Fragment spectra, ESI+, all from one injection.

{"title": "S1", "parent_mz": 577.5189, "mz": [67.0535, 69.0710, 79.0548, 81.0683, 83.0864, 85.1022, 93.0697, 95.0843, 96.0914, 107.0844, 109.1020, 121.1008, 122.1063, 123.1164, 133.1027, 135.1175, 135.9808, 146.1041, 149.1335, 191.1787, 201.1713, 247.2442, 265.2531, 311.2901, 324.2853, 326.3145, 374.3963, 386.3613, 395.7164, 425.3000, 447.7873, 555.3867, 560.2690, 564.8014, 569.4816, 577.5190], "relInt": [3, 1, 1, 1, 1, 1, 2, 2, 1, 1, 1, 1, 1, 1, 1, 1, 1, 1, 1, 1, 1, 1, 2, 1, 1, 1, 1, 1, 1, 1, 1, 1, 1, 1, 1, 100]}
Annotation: Ion formula probably C37H69O4+. It comes off at 817 s. CE 15.
Peak assignments: 577.5190 = C37H69O4+ precursor; 311.2901 = C20H39O2+; 265.2531 = C18H33O+; 191.1787 = C14H23+; 149.1335 = C11H17+; 135.1175 = C10H15+; 123.1164 = C9H15+; 121.1008 = C9H13+; 109.1020 = C8H13+; 107.0844 = C8H11+; 95.0843 = C7H11+; 93.0697 = C7H9+; 85.1022 = C6H13+; 83.0864 = C6H11+; 81.0683 = C6H9+; 79.0548 = C6H7+; 69.0710 = C5H9+; 67.0535 = C5H7+

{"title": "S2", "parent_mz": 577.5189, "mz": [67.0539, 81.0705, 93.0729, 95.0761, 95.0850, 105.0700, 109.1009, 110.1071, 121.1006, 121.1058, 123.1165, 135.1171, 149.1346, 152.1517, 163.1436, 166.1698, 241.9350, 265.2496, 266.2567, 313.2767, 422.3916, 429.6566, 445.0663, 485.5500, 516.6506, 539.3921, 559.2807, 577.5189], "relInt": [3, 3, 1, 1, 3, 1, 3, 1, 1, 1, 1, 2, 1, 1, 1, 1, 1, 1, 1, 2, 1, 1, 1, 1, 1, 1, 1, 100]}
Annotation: Ion formula probably C37H69O4+. It comes off at 818 s. CE 15.
Peak assignments: 577.5189 = C37H69O4+ precursor; 265.2496 = C18H33O+; 135.1171 = C10H15+; 123.1165 = C9H15+; 121.1006 = C9H13+; 109.1009 = C8H13+; 105.0700 = C8H9+; 95.0850 = C7H11+; 81.0705 = C6H9+; 67.0539 = C5H7+

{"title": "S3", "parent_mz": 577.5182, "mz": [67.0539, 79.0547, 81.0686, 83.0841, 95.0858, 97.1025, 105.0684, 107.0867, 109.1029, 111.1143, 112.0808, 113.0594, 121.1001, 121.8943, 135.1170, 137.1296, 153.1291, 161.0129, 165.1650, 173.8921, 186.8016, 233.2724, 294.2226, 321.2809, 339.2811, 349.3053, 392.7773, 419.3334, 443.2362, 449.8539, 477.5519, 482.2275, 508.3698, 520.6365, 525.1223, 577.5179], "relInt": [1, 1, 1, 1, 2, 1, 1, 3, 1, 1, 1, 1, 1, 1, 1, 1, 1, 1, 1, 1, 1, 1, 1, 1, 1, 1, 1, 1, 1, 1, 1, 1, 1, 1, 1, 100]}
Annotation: Ion formula C37H69O4+; adduct and structure open. A better scan would help confirm this. It comes off at 820 s. CE 15.

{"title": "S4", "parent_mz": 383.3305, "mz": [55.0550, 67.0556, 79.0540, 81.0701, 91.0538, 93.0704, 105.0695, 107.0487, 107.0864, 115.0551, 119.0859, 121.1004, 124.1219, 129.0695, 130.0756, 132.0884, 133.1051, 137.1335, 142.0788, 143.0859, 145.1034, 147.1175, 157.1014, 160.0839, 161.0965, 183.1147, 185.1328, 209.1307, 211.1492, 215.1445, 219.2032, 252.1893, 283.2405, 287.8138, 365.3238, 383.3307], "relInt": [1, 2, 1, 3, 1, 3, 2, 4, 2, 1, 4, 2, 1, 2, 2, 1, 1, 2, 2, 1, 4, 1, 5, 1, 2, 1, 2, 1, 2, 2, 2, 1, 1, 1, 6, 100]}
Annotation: Ion formula probably C27H43O+. It comes off at 820 s. CE 15.
Chance of each structure: CC(C)CCCC(C)C1CCC2C3C(O)C=C4CC(O)CCC4(CO)C3CCC12C as [M+H-2H2O]+, p=0.10; 7-dehydrodesmosterol, CC(C)=CCCC(C)C1CCC2C3=CC=C4CC(O)CCC4(C)C3CCC21C as [M+H]+, p=0.06; CC(C)CCCC(C)C1CCC2C3=CC=C4CC(O)C=CC4(C)C3CCC21C as [M+H]+, p=0.05; none of these, p=0.79
Peak assignments: 383.3307 = C27H43O+ precursor; 283.2405 = C21H31+; 215.1445 = C15H19O+; 211.1492 = C16H19+; 209.1307 = C16H17+; 185.1328 = C14H17+; 183.1147 = C14H15+; 161.0965 = C11H13O+; 157.1014 = C12H13+; 147.1175 = C11H15+; 143.0859 = C11H11+; 137.1335 = C10H17+; 129.0695 = C10H9+; 121.1004 = C9H13+; 119.0859 = C9H11+; 115.0551 = C9H7+; 107.0864 = C8H11+; 107.0487 = C7H7O+; 105.0695 = C8H9+; 93.0704 = C7H9+; 91.0538 = C7H7+; 81.0701 = C6H9+; 79.0540 = C6H7+; 67.0556 = C5H7+; 55.0550 = C4H7+

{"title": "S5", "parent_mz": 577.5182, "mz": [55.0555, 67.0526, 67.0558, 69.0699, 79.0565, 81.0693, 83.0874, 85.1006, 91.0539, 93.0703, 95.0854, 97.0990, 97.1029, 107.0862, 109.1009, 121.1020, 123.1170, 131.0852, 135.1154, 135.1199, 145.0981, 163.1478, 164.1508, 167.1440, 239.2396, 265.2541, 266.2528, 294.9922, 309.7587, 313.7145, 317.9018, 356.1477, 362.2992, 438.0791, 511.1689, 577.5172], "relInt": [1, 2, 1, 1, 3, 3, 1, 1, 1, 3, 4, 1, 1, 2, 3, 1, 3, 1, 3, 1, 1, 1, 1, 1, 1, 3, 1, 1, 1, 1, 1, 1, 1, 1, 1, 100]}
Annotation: Ion formula probably C37H69O4+. It comes off at 821 s. CE 15.
Peak assignments: 577.5172 = C37H69O4+ precursor; 265.2541 = C18H33O+; 167.1440 = C11H19O+; 163.1478 = C12H19+; 135.1154 = C10H15+; 131.0852 = C10H11+; 123.1170 = C9H15+; 121.1020 = C9H13+; 109.1009 = C8H13+; 107.0862 = C8H11+; 97.0990 = C7H13+; 95.0854 = C7H11+; 93.0703 = C7H9+; 91.0539 = C7H7+; 85.1006 = C6H13+; 81.0693 = C6H9+; 69.0699 = C5H9+; 67.0558 = C5H7+; 67.0526 = C5H7+; 55.0555 = C4H7+

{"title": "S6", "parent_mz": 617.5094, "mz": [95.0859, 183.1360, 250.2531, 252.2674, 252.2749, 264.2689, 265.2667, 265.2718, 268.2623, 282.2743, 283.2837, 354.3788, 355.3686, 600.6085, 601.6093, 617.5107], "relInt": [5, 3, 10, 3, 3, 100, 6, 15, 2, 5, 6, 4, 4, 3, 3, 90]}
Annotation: Ion formula probably C39H69O5+. The call may need more than this one scan. Much of the strong signal is not assigned to this ion. It comes off at 821 s. CE 15.

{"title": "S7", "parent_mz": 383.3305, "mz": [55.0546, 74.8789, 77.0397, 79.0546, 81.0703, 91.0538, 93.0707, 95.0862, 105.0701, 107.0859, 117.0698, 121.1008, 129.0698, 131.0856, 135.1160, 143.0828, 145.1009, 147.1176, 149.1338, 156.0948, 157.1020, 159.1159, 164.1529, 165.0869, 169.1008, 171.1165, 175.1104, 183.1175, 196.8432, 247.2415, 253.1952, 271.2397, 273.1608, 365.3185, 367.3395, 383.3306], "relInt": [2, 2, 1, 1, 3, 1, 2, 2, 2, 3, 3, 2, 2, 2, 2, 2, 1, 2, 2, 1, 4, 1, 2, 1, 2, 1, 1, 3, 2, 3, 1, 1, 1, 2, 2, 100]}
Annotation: Ion formula C27H43O+; adduct and structure open. A better scan would help confirm this. It comes off at 822 s. CE 15.
Peak assignments: 383.3306 = C27H43O+ precursor; 365.3185 = C27H41+ (loss of H2O); 271.2397 = C20H31+; 253.1952 = C19H25+; 247.2415 = C18H31+; 183.1175 = C14H15+; 175.1104 = C12H15O+; 171.1165 = C13H15+; 169.1008 = C13H13+; 159.1159 = C12H15+; 157.1020 = C12H13+; 149.1338 = C11H17+; 147.1176 = C11H15+; 145.1009 = C11H13+; 135.1160 = C10H15+; 131.0856 = C10H11+; 129.0698 = C10H9+; 121.1008 = C9H13+; 117.0698 = C9H9+; 107.0859 = C8H11+; 105.0701 = C8H9+; 95.0862 = C7H11+; 93.0707 = C7H9+; 91.0538 = C7H7+; 81.0703 = C6H9+; 79.0546 = C6H7+; 77.0397 = C6H5+; 55.0546 = C4H7+

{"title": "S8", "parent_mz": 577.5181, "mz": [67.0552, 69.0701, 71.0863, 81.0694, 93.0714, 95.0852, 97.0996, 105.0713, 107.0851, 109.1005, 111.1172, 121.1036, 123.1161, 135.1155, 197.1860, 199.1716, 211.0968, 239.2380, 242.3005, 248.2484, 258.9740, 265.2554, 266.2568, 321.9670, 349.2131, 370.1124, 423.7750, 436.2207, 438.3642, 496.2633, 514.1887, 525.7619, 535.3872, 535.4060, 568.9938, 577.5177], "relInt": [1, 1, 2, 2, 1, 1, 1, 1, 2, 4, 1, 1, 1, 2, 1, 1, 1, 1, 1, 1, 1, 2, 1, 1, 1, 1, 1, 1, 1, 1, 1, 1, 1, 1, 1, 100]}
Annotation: Ion formula probably C37H69O4+. It comes off at 822 s. CE 15.
Peak assignments: 577.5177 = C37H69O4+ precursor; 239.2380 = C16H31O+; 211.0968 = C11H15O4+; 135.1155 = C10H15+; 123.1161 = C9H15+; 111.1172 = C8H15+; 109.1005 = C8H13+; 107.0851 = C8H11+; 105.0713 = C8H9+; 97.0996 = C7H13+; 95.0852 = C7H11+; 81.0694 = C6H9+; 71.0863 = C5H11+; 69.0701 = C5H9+; 67.0552 = C5H7+

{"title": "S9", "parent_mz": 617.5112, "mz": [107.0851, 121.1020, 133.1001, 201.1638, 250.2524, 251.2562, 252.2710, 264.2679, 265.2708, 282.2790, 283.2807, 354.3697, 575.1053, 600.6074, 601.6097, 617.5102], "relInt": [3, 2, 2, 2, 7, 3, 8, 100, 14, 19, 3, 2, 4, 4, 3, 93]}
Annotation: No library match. Formula candidates: C34H69N2O7+ (score 0.13, explains 55%). It comes off at 822 s. CE 15.

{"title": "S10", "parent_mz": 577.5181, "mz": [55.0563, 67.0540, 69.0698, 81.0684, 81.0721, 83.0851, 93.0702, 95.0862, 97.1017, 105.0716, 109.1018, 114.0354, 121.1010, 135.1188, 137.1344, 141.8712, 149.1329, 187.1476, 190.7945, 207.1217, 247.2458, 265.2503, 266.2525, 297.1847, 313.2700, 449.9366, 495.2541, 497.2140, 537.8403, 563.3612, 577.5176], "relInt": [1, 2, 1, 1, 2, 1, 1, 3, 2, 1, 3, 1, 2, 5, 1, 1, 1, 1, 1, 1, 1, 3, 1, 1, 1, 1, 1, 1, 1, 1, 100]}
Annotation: Ion formula C37H69O4+; adduct and structure open. It comes off at 823 s. CE 15.
Peak assignments: 577.5176 = C37H69O4+ precursor; 313.2700 = C19H37O3+; 265.2503 = C18H33O+; 187.1476 = C14H19+; 149.1329 = C11H17+; 121.1010 = C9H13+; 109.1018 = C8H13+; 97.1017 = C7H13+; 95.0862 = C7H11+; 93.0702 = C7H9+; 83.0851 = C6H11+; 81.0684 = C6H9+; 69.0698 = C5H9+; 67.0540 = C5H7+

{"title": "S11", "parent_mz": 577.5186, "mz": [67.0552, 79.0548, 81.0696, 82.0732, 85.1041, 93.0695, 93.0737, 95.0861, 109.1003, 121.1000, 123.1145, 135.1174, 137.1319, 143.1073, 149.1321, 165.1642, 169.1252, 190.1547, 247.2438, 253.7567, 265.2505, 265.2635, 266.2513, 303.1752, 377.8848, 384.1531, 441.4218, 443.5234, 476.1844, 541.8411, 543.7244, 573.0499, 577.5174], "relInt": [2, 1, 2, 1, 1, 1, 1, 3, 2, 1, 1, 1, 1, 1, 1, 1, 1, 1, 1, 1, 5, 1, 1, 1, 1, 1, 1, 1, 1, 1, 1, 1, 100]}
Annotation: Ion formula probably C37H69O4+. It comes off at 824 s. CE 15.
Peak assignments: 577.5174 = C37H69O4+ precursor; 265.2505 = C18H33O+; 247.2438 = C18H31+; 165.1642 = C12H21+; 149.1321 = C11H17+; 143.1073 = C8H15O2+; 137.1319 = C10H17+; 135.1174 = C10H15+; 123.1145 = C9H15+; 121.1000 = C9H13+; 109.1003 = C8H13+; 95.0861 = C7H11+; 93.0695 = C7H9+; 81.0696 = C6H9+; 79.0548 = C6H7+; 67.0552 = C5H7+

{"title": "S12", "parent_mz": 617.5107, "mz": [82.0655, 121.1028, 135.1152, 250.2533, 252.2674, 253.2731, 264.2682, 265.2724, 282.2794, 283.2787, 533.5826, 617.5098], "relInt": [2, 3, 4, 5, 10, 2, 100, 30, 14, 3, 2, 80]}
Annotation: Ion formula probably C39H69O5+. The call may need more than this one scan. Much of the strong signal is not assigned to this ion. It comes off at 825 s. CE 15.

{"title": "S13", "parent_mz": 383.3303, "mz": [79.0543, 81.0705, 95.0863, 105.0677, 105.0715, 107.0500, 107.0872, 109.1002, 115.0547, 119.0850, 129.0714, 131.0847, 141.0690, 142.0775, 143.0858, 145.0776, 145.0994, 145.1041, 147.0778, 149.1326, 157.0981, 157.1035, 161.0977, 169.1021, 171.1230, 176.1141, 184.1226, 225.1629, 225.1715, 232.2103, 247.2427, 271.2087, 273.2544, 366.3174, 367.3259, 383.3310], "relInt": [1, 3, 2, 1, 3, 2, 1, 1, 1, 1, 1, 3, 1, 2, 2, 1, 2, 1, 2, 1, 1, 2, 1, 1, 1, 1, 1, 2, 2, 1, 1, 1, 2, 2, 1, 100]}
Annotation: Ion formula probably C27H43O+. It comes off at 825 s. CE 15.
Chance of each structure: alfacalcidol, C=C1C(=CC=C2CCCC3(C)C2CCC3C(C)CCCC(C)C)CC(O)CC1O as [M+H-H2O]+, p=0.09; 7alpha,25-dihydroxycholesterol, CC(CCCC(C)(C)O)C1CCC2C3C(O)C=C4CC(O)CCC4(C)C3CCC12C as [M+H-2H2O]+, p=0.03; none of these, p=0.88
Peak assignments: 383.3310 = C27H43O+ precursor; 273.2544 = C20H33+; 247.2427 = C18H31+; 225.1629 = C17H21+; 169.1021 = C13H13+; 149.1326 = C11H17+; 145.0994 = C11H13+; 143.0858 = C11H11+; 141.0690 = C11H9+; 131.0847 = C10H11+; 119.0850 = C9H11+; 115.0547 = C9H7+; 109.1002 = C8H13+; 107.0500 = C7H7O+; 105.0677 = C8H9+; 95.0863 = C7H11+; 81.0705 = C6H9+; 79.0543 = C6H7+

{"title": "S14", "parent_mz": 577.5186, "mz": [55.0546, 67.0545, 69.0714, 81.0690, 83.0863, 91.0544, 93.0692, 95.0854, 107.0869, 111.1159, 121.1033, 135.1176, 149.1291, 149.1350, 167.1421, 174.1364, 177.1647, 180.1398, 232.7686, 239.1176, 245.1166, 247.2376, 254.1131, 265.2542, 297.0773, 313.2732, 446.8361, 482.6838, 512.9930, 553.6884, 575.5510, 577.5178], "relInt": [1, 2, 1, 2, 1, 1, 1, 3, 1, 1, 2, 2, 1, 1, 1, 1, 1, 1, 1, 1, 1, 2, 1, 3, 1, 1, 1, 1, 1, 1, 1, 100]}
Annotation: Ion formula probably C37H69O4+. It comes off at 825 s. CE 15.
Peak assignments: 577.5178 = C37H69O4+ precursor; 313.2732 = C19H37O3+; 265.2542 = C18H33O+; 177.1647 = C13H21+; 167.1421 = C11H19O+; 135.1176 = C10H15+; 111.1159 = C8H15+; 107.0869 = C8H11+; 95.0854 = C7H11+; 93.0692 = C7H9+; 91.0544 = C7H7+; 83.0863 = C6H11+; 81.0690 = C6H9+; 69.0714 = C5H9+; 67.0545 = C5H7+; 55.0546 = C4H7+

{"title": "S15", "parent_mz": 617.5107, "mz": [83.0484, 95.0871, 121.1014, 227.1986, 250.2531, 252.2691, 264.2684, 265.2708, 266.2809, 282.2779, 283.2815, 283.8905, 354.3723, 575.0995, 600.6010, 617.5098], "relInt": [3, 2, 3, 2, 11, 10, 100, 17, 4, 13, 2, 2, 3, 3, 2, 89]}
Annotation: Ion formula probably C39H69O5+. The call may need more than this one scan. Much of the strong signal is not assigned to this ion. It comes off at 825 s. CE 15.

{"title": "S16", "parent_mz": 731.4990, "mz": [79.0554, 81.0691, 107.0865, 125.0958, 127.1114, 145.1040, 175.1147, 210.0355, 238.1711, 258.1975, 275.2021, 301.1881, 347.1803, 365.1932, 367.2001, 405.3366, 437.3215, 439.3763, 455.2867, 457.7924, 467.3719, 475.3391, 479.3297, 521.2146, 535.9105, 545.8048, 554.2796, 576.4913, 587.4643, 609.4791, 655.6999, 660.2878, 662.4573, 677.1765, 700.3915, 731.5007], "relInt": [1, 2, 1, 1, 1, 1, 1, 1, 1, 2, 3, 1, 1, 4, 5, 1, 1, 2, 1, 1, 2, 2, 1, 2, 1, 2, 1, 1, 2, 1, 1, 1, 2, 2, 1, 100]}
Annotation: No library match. Formula: undetermined. It comes off at 826 s. CE 15.

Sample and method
Acquired on: Waters SYNAPT G2-S
